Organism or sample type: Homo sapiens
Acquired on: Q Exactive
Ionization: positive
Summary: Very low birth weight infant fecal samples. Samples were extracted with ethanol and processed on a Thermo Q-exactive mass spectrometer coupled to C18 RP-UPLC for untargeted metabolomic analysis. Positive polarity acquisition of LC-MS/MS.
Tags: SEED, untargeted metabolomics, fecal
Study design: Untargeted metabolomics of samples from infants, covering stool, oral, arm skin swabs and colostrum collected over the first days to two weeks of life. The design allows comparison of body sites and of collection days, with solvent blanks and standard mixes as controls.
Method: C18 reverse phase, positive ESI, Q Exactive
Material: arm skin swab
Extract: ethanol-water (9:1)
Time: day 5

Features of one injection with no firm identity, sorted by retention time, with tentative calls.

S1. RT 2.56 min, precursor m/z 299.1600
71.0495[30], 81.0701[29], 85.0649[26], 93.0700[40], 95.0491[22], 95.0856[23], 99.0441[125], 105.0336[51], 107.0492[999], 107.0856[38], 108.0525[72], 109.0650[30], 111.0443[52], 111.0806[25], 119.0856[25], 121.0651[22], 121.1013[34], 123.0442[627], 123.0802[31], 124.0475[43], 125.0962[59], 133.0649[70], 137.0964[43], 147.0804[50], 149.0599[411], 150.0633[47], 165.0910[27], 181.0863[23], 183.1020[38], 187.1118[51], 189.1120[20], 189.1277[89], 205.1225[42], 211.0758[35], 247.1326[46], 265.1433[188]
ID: Small ions: 111.0443 C6H7O2+. Candidate ion formulas, none certain: C14H23N2O5+ 0.32.

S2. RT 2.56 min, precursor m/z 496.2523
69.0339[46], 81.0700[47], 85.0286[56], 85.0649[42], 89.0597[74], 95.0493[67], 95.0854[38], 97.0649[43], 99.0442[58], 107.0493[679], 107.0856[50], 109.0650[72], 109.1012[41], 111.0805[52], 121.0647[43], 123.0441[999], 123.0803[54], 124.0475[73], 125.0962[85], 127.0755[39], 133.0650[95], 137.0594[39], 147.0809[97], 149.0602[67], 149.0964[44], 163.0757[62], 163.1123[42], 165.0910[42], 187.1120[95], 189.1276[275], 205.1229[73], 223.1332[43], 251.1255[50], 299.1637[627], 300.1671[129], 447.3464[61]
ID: Likely formula C25H34O9 ([M+NH4]+, ion C25H38NO9+).
Assigned peaks: 299.1637 = C19H23O3+ (loss of C6H15NO6); 223.1332 = C13H19O3+; 205.1229 = C13H17O2+; 189.1276 = C13H17O+; 187.1120 = C13H15O+; 165.0910 = C10H13O2+; 163.1123 = C11H15O+; 163.0757 = C10H11O2+; 149.0964 = C10H13O+; 149.0602 = C9H9O2+; 147.0809 = C10H11O+; 133.0650 = C9H9O+; 125.0962 = C8H13O+; 123.0803 = C8H11O+; 123.0441 = C7H7O2+; 121.0647 = C8H9O+; 111.0805 = C7H11O+; 109.1012 = C8H13+; 109.0650 = C7H9O+; 107.0856 = C8H11+; 107.0493 = C7H7O+; 99.0442 = C5H7O2+; 97.0649 = C6H9O+; 95.0493 = C6H7O+; 89.0597 = C4H9O2+; 85.0649 = C5H9O+; 85.0286 = C4H5O2+; 81.0700 = C6H9+; 69.0339 = C4H5O+

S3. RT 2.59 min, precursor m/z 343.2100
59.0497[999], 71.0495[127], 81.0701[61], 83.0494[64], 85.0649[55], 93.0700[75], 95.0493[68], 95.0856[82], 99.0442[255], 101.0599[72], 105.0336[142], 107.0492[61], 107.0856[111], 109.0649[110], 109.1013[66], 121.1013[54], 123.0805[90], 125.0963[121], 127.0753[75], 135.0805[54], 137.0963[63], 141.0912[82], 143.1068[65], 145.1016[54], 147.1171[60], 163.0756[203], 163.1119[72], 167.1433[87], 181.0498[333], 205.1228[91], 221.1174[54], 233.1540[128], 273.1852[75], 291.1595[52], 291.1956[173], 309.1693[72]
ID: Tentative composition C18H31O6+.
Assigned peaks: 309.1693 = C17H25O5+ (loss of CH6O); 291.1595 = C17H23O4+ (loss of CH8O2); 233.1540 = C15H21O2+ (loss of C3H10O4); 181.0498 = C9H9O4+ (loss of C9H22O2); 167.1433 = C11H19O+ (loss of C7H12O5); 163.1119 = C11H15O+ (loss of C7H16O5); 163.0756 = C10H11O2+ (loss of C8H20O4); 147.1171 = C11H15+ (loss of C7H16O6); 145.1016 = C11H13+ (loss of C7H18O6); 143.1068 = C8H15O2+; 141.0912 = C8H13O2+; 137.0963 = C9H13O+; 135.0805 = C9H11O+; 127.0753 = C7H11O2+; 125.0963 = C8H13O+; 123.0805 = C8H11O+; 109.1013 = C8H13+; 109.0649 = C7H9O+; 107.0856 = C8H11+; 107.0492 = C7H7O+; 105.0336 = C7H5O+; 101.0599 = C5H9O2+; 99.0442 = C5H7O2+; 95.0856 = C7H11+; 95.0493 = C6H7O+; 93.0700 = C7H9+; 85.0649 = C5H9O+; 83.0494 = C5H7O+; 81.0701 = C6H9+; 71.0495 = C4H7O+; 59.0497 = C3H7O+

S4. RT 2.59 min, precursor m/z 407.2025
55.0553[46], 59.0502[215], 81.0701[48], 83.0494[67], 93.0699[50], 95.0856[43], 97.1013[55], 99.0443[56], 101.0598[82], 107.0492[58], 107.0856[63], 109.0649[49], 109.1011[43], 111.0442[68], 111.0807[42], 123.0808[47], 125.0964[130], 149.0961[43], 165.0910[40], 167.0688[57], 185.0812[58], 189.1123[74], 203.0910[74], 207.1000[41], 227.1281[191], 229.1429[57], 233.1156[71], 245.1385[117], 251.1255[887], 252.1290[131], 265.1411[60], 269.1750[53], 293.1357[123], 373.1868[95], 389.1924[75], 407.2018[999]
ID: Likely formula C20H32O7 ([M+Na]+, ion C20H32NaO7+). A better scan would help confirm this.
Assigned peaks: 407.2018 = precursor; 389.1924 = C20H30NaO6+ (loss of H2O); 293.1357 = C14H22NaO5+ (loss of C6H10O2); 269.1750 = C15H25O4+ (loss of C5H7NaO3); 265.1411 = C13H22NaO4+ (loss of C7H10O3); 251.1255 = C12H20NaO4+ (loss of C8H12O3); 245.1385 = C12H21O5+ (loss of C8H11NaO2); 233.1156 = C12H18NaO3+ (loss of C8H14O4); 229.1429 = C12H21O4+ (loss of C8H11NaO3); 227.1281 = C12H19O4+ (loss of C8H13NaO3); 207.1000 = C10H16NaO3+; 203.0910 = C9H15O5+; 189.1123 = C9H17O4+; 185.0812 = C9H13O4+; 167.0688 = C7H12NaO3+; 165.0910 = C10H13O2+; 149.0961 = C10H13O+; 125.0964 = C8H13O+; 123.0808 = C8H11O+; 111.0807 = C7H11O+; 111.0442 = C6H7O2+; 109.1011 = C8H13+; 109.0649 = C7H9O+; 107.0856 = C8H11+; 107.0492 = C7H7O+; 101.0598 = C5H9O2+; 99.0443 = C5H7O2+; 97.1013 = C7H13+; 95.0856 = C7H11+; 93.0699 = C7H9+; 83.0494 = C5H7O+; 81.0701 = C6H9+

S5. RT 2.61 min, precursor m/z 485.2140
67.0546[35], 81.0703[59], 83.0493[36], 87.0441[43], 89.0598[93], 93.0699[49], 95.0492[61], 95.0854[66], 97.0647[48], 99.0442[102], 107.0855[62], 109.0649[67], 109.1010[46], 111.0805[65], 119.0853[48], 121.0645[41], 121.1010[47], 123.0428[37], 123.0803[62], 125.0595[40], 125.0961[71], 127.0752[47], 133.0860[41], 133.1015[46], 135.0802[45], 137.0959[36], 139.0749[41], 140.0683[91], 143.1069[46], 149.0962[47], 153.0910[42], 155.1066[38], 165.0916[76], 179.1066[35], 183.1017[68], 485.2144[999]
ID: Tentative composition C25H34NaO8+. Another ion of the same compound would help confirm this.
Assigned peaks: 485.2144 = precursor; 183.1017 = C10H15O3+; 179.1066 = C11H15O2+; 165.0916 = C10H13O2+; 155.1066 = C9H15O2+; 153.0910 = C9H13O2+; 149.0962 = C10H13O+; 143.1069 = C8H15O2+; 139.0749 = C8H11O2+; 137.0959 = C9H13O+; 135.0802 = C9H11O+; 133.1015 = C10H13+; 133.0860 = C6H13O3+; 127.0752 = C7H11O2+; 125.0961 = C8H13O+; 125.0595 = C7H9O2+; 123.0803 = C8H11O+; 121.0645 = C8H9O+; 119.0853 = C9H11+; 111.0805 = C7H11O+; 109.1010 = C8H13+; 109.0649 = C7H9O+; 107.0855 = C8H11+; 99.0442 = C5H7O2+; 97.0647 = C6H9O+; 95.0854 = C7H11+; 95.0492 = C6H7O+; 93.0699 = C7H9+; 89.0598 = C4H9O2+; 87.0441 = C4H7O2+; 83.0493 = C5H7O+; 81.0703 = C6H9+; 67.0546 = C5H7+

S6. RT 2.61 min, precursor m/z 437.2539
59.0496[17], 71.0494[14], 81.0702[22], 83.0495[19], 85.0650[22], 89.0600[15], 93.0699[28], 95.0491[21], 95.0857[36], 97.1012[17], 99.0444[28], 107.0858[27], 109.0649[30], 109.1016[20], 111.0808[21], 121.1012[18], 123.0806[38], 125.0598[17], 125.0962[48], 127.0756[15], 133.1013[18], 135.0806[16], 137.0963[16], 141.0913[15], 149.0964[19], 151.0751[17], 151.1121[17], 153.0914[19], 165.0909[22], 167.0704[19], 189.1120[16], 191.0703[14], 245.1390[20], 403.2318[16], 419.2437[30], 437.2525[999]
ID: Tentative composition C24H38NO4S+. What was isolated is the M+1 isotope of that ion.

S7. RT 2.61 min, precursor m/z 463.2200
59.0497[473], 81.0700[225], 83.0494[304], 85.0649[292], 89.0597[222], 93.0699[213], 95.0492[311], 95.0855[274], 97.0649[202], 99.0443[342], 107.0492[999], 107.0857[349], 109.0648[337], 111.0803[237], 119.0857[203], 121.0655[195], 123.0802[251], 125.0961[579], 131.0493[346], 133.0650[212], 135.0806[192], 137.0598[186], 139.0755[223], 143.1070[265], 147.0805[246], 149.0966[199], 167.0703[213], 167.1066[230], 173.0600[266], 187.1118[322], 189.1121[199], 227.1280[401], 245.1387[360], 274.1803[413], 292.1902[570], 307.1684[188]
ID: Small ions: 149.0966 C10H13O+, 143.1070 C8H15O2+, 121.0655 C8H9O+, 119.0857 C9H11+, 107.0857 C8H11+, 99.0443 C5H7O2+, 95.0855 C7H11+, 93.0699 C7H9+, 89.0597 C4H9O2+, 83.0494 C5H7O+, 81.0700 C6H9+, 59.0497 C3H7O+. Often a marker: 89.0597 (polyethylene glycol unit); isomers are possible.

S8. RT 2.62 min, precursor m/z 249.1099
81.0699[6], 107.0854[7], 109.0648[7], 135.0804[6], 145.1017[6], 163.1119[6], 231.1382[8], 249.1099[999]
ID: Tentative composition C12H18NaO4+.
Structure candidates for C12H18O4 [M+Na]+, most likely first: COC(=O)C(C)=CC1C(C(=O)OC)C1(C)C: 14%; something else: 86%
Assigned peaks: 249.1099 = precursor; 163.1119 = C11H15O+ (loss of CH3NaO3); 145.1017 = C11H13+ (loss of CH5NaO4); 135.0804 = C9H11O+ (loss of C3H7NaO3); 109.0648 = C7H9O+ (loss of C5H9NaO3); 107.0854 = C8H11+ (loss of C4H7NaO4); 81.0699 = C6H9+ (loss of C6H9NaO4)

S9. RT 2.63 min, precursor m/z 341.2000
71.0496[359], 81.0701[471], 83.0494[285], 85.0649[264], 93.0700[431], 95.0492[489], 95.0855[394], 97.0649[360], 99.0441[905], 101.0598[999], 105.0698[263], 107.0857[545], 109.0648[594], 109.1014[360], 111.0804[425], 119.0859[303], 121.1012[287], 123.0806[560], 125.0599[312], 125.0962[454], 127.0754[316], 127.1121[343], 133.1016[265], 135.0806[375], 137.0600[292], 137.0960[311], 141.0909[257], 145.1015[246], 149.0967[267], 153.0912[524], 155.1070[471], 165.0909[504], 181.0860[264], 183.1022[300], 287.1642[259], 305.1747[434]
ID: Small ions: 155.1070 C9H15O2+, 149.0967 C10H13O+, 145.1015 C11H13+, 133.1016 C10H13+, 127.1121 C8H15O+, 119.0859 C9H11+, 109.1014 C8H13+, 107.0857 C8H11+, 105.0698 C8H9+, 95.0855 C7H11+, 93.0700 C7H9+, 83.0494 C5H7O+, 81.0701 C6H9+, 71.0496 C4H7O+.

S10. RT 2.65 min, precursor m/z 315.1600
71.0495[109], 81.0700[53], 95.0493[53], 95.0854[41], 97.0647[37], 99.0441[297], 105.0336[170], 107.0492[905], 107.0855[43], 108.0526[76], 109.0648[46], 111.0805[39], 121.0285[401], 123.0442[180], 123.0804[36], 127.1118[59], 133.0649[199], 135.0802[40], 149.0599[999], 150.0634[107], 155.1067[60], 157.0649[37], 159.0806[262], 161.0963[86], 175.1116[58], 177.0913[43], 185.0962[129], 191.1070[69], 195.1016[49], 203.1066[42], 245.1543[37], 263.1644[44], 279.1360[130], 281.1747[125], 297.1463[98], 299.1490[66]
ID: [M+H]+ of C19H22O4; probably Platyphyllonol, O=C(CCc1ccc(O)cc1)CC(O)CCc1ccc(O)cc1 or a near isomer.
Structure candidates for C19H22O4 [M+H]+, most likely first: Platyphyllonol, O=C(CCc1ccc(O)cc1)CC(O)CCc1ccc(O)cc1: 36%; something else: 64%
Assigned peaks: 203.1066 = C13H15O2+ (loss of C6H8O2); 195.1016 = C11H15O3+ (loss of C8H8O); 191.1070 = C12H15O2+ (loss of C7H8O2); 185.0962 = C13H13O+ (loss of C6H10O3); 177.0913 = C11H13O2+ (loss of C8H10O2); 175.1116 = C12H15O+ (loss of C7H8O3); 161.0963 = C11H13O+ (loss of C8H10O3); 159.0806 = C11H11O+ (loss of C8H12O3); 155.1067 = C9H15O2+ (loss of C10H8O2); 149.0599 = C9H9O2+ (loss of C10H14O2); 135.0802 = C9H11O+ (loss of C10H12O3); 133.0649 = C9H9O+ (loss of C10H14O3); 127.1118 = C8H15O+ (loss of C11H8O3); 123.0442 = C7H7O2+ (loss of C12H16O2); 121.0285 = C7H5O2+ (loss of C12H18O2); 109.0648 = C7H9O+; 107.0855 = C8H11+; 107.0492 = C7H7O+; 105.0336 = C7H5O+; 99.0441 = C5H7O2+; 95.0854 = C7H11+; 95.0493 = C6H7O+; 81.0700 = C6H9+; 71.0495 = C4H7O+

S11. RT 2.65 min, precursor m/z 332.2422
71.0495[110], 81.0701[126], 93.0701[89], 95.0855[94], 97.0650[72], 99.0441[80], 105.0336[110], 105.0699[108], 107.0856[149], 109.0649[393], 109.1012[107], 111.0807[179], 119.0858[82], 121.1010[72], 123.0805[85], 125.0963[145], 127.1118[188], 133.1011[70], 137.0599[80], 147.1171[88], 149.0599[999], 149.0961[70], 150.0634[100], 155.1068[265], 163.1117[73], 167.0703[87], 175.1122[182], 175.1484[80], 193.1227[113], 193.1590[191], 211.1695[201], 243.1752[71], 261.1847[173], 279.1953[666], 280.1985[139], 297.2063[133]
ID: Likely formula C17H30O5 ([M+NH4]+, ion C17H34NO5+).
Assigned peaks: 297.2063 = C17H29O4+ (loss of H2O + NH3); 279.1953 = C17H27O3+ (loss of 2 H2O + NH3); 261.1847 = C17H25O2+ (loss of H9NO3); 243.1752 = C17H23O+ (loss of H11NO4); 211.1695 = C13H23O2+ (loss of C4H11NO3); 175.1484 = C13H19+ (loss of C4H15NO5); 175.1122 = C12H15O+ (loss of C5H19NO4); 167.0703 = C9H11O3+ (loss of C8H23NO2); 163.1117 = C11H15O+ (loss of C6H19NO4); 155.1068 = C9H15O2+ (loss of C8H19NO3); 149.0961 = C10H13O+ (loss of C7H21NO4); 149.0599 = C9H9O2+ (loss of C8H25NO3); 147.1171 = C11H15+ (loss of C6H19NO5); 137.0599 = C8H9O2+ (loss of C9H25NO3); 133.1011 = C10H13+ (loss of C7H21NO5); 127.1118 = C8H15O+; 125.0963 = C8H13O+; 123.0805 = C8H11O+; 119.0858 = C9H11+; 111.0807 = C7H11O+; 109.1012 = C8H13+; 109.0649 = C7H9O+; 107.0856 = C8H11+; 105.0699 = C8H9+; 105.0336 = C7H5O+; 99.0441 = C5H7O2+; 97.0650 = C6H9O+; 95.0855 = C7H11+; 93.0701 = C7H9+; 81.0701 = C6H9+; 71.0495 = C4H7O+

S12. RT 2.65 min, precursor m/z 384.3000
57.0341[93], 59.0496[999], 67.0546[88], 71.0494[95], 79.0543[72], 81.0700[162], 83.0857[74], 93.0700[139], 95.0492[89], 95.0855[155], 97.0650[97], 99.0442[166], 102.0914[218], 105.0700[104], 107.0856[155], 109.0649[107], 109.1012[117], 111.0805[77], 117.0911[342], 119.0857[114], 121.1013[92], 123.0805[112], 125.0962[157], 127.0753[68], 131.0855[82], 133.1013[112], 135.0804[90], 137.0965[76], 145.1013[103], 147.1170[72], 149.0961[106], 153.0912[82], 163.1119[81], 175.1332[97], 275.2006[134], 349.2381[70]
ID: Small ions: 147.1170 C11H15+, 145.1013 C11H13+, 137.0965 C9H13O+, 133.1013 C10H13+, 131.0855 C10H11+, 119.0857 C9H11+, 109.1012 C8H13+, 107.0856 C8H11+, 105.0700 C8H9+, 95.0855 C7H11+, 93.0700 C7H9+, 83.0857 C6H11+, 81.0700 C6H9+, 79.0543 C6H7+, 71.0494 C4H7O+, 67.0546 C5H7+, 59.0496 C3H7O+, 57.0341 C3H5O+.

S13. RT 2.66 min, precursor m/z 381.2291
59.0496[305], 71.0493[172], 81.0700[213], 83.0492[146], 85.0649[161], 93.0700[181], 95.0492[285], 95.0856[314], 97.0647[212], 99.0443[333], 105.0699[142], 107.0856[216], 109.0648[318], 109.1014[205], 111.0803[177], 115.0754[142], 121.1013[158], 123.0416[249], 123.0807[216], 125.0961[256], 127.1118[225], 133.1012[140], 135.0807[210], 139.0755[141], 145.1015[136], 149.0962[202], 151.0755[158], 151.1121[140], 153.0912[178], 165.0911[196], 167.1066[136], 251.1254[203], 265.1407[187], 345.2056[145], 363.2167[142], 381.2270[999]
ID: Tentative composition C21H33O6+.
Assigned peaks: 381.2270 = precursor; 363.2167 = C21H31O5+ (loss of H2O); 345.2056 = C21H29O4+ (loss of 2 H2O); 167.1066 = C10H15O2+; 165.0911 = C10H13O2+; 153.0912 = C9H13O2+; 151.1121 = C10H15O+; 151.0755 = C9H11O2+; 149.0962 = C10H13O+; 145.1015 = C11H13+; 139.0755 = C8H11O2+; 135.0807 = C9H11O+; 133.1012 = C10H13+; 127.1118 = C8H15O+; 125.0961 = C8H13O+; 123.0807 = C8H11O+; 115.0754 = C6H11O2+; 111.0803 = C7H11O+; 109.1014 = C8H13+; 109.0648 = C7H9O+; 107.0856 = C8H11+; 105.0699 = C8H9+; 99.0443 = C5H7O2+; 97.0647 = C6H9O+; 95.0856 = C7H11+; 95.0492 = C6H7O+; 93.0700 = C7H9+; 85.0649 = C5H9O+; 83.0492 = C5H7O+; 81.0700 = C6H9+; 71.0493 = C4H7O+; 59.0496 = C3H7O+

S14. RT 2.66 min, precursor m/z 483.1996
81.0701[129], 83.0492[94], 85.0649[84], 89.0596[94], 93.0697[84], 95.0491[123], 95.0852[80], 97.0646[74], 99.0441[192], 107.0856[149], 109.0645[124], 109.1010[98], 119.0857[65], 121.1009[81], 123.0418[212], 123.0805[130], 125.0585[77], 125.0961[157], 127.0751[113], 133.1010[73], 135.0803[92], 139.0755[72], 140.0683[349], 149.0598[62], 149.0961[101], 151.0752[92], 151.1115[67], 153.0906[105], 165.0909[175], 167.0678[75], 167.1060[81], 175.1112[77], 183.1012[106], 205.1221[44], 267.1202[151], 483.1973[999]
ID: Tentative composition C25H32NaO8+. Another ion of the same compound would help confirm this.
Assigned peaks: 483.1973 = precursor; 267.1202 = C12H20NaO5+; 205.1221 = C13H17O2+; 183.1012 = C10H15O3+; 175.1112 = C12H15O+; 167.1060 = C10H15O2+; 167.0678 = C7H12NaO3+; 165.0909 = C10H13O2+; 153.0906 = C9H13O2+; 151.1115 = C10H15O+; 151.0752 = C9H11O2+; 149.0961 = C10H13O+; 149.0598 = C9H9O2+; 139.0755 = C8H11O2+; 135.0803 = C9H11O+; 133.1010 = C10H13+; 127.0751 = C7H11O2+; 125.0961 = C8H13O+; 123.0805 = C8H11O+; 123.0418 = C5H8NaO2+; 119.0857 = C9H11+; 109.1010 = C8H13+; 109.0645 = C7H9O+; 107.0856 = C8H11+; 99.0441 = C5H7O2+; 97.0646 = C6H9O+; 95.0852 = C7H11+; 95.0491 = C6H7O+; 93.0697 = C7H9+; 89.0596 = C4H9O2+; 85.0649 = C5H9O+; 83.0492 = C5H7O+; 81.0701 = C6H9+

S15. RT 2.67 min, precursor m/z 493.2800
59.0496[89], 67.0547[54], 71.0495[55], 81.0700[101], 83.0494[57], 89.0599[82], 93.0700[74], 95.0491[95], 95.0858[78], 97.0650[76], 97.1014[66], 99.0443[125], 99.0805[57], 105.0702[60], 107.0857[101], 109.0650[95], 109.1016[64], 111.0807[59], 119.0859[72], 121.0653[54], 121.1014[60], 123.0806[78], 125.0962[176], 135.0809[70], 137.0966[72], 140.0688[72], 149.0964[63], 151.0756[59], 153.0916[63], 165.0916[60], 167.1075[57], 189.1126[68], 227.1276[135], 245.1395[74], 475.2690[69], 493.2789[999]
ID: Tentative composition C27H41O8+.
Assigned peaks: 493.2789 = precursor; 475.2690 = C27H39O7+ (loss of H2O); 245.1395 = C12H21O5+; 227.1276 = C12H19O4+; 189.1126 = C9H17O4+; 167.1075 = C10H15O2+; 165.0916 = C10H13O2+; 153.0916 = C9H13O2+; 151.0756 = C9H11O2+; 149.0964 = C10H13O+; 137.0966 = C9H13O+; 135.0809 = C9H11O+; 125.0962 = C8H13O+; 123.0806 = C8H11O+; 121.0653 = C8H9O+; 119.0859 = C9H11+; 111.0807 = C7H11O+; 109.1016 = C8H13+; 109.0650 = C7H9O+; 107.0857 = C8H11+; 105.0702 = C8H9+; 99.0805 = C6H11O+; 99.0443 = C5H7O2+; 97.1014 = C7H13+; 97.0650 = C6H9O+; 95.0858 = C7H11+; 95.0491 = C6H7O+; 93.0700 = C7H9+; 83.0494 = C5H7O+; 81.0700 = C6H9+; 71.0495 = C4H7O+; 67.0547 = C5H7+; 59.0496 = C3H7O+

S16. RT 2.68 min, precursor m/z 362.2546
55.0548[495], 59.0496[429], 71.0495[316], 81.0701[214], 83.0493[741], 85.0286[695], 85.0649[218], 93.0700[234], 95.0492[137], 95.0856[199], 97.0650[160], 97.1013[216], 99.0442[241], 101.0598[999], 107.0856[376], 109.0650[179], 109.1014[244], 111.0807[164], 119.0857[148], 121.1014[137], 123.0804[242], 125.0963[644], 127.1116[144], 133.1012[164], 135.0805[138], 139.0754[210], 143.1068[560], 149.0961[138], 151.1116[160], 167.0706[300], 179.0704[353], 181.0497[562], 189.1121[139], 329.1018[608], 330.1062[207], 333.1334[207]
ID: Likely formula C18H32O6 ([M+NH4]+, ion C18H36NO6+).
Assigned peaks: 189.1121 = C9H17O4+ (loss of C9H19NO2); 181.0497 = C9H9O4+ (loss of C9H27NO2); 179.0704 = C10H11O3+ (loss of C8H25NO3); 167.0706 = C9H11O3+ (loss of C9H25NO3); 151.1116 = C10H15O+; 149.0961 = C10H13O+; 143.1068 = C8H15O2+; 139.0754 = C8H11O2+; 135.0805 = C9H11O+; 133.1012 = C10H13+; 127.1116 = C8H15O+; 125.0963 = C8H13O+; 123.0804 = C8H11O+; 119.0857 = C9H11+; 111.0807 = C7H11O+; 109.1014 = C8H13+; 109.0650 = C7H9O+; 107.0856 = C8H11+; 101.0598 = C5H9O2+; 99.0442 = C5H7O2+; 97.1013 = C7H13+; 97.0650 = C6H9O+; 95.0856 = C7H11+; 95.0492 = C6H7O+; 93.0700 = C7H9+; 85.0649 = C5H9O+; 85.0286 = C4H5O2+; 83.0493 = C5H7O+; 81.0701 = C6H9+; 71.0495 = C4H7O+; 59.0496 = C3H7O+; 55.0548 = C4H7+
